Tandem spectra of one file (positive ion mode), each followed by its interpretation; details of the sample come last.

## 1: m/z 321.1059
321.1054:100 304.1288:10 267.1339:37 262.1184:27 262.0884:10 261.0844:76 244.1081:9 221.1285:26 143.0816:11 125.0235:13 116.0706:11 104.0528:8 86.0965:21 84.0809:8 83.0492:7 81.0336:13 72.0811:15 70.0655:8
Precursor loses C2H4O2 to 261.0844. Small ions: 143.0816 C6H11N2O2+, 125.0235 C6H5O3+, 116.0706 C5H10NO2+, 86.0965 C5H12N+, 84.0809 C5H10N+, 83.0492 C5H7O+, 81.0336 C5H5O+, 72.0811 C4H10N+, 70.0655 C4H8N+. Often a marker: 86.0965 (leucine or isoleucine immonium); isomers are possible. No confident formula. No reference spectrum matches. Observed at 0.7 min.

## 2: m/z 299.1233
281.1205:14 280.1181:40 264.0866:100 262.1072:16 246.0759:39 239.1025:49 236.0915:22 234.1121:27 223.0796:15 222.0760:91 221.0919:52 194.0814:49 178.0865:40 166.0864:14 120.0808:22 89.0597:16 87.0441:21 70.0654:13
Tentative composition C13H19N2O6+. Observed at 0.7 min.
Chance of each structure for C13H15NO6 [M+NH4]+: O=C(O)CCc1cc(O)c2n(c1=O)C(C(=O)O)CCC2 16% | not listed 84%
Annotated peaks: 70.0654 = C4H8N+ | 87.0441 = C4H7O2+ | 89.0597 = C4H9O2+ | 120.0808 = C8H10N+ | 166.0864 = C9H12NO2+ | 178.0865 = C10H12NO2+ | 194.0814 = C10H12NO3+ | 221.0919 = C11H13N2O3+ | 222.0760 = C11H12NO4+ | 236.0915 = C12H14NO4+ | 239.1025 = C11H15N2O4+ | 246.0759 = C13H12NO4+ | 264.0866 = C13H14NO5+

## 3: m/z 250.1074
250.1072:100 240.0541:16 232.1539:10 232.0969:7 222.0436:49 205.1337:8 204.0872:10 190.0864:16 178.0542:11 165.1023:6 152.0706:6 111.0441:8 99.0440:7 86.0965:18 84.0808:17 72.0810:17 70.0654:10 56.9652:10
Tentative composition C13H16NO4+. Observed at 0.5 min.
Annotated peaks: 70.0654 = C4H8N+ | 72.0810 = C4H10N+ | 84.0808 = C5H10N+ | 86.0965 = C5H12N+ | 99.0440 = C5H7O2+ | 111.0441 = C6H7O2+ | 152.0706 = C8H10NO2+ | 190.0864 = C11H12NO2+ | 232.0969 = C13H14NO3+ | 250.1072 = C13H16NO4+ precursor
